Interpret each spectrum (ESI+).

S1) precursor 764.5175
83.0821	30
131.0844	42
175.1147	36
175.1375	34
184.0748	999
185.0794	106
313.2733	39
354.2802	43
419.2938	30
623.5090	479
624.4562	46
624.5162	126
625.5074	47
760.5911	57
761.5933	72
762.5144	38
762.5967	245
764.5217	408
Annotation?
Tentative composition C43H75NO8P+. A better scan would help confirm this. Estimated probability 0.83. Retention time: 11.0 min.

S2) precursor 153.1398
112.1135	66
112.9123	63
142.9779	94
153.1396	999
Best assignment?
Tentative composition C9H17N2+. A better scan would help confirm this. Retention time: 13.6 min.

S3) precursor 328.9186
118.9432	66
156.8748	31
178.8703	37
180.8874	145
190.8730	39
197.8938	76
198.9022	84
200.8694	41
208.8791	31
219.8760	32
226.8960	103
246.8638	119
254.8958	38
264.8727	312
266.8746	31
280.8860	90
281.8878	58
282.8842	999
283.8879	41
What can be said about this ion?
Likely inorganic or metal-containing ion. Estimated probability 0.80. Retention time: 15.0 min.

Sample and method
Species: Mus musculus
MS platform: maXis
Treatment: saline, Streptococcus
Material: serum
Dataset: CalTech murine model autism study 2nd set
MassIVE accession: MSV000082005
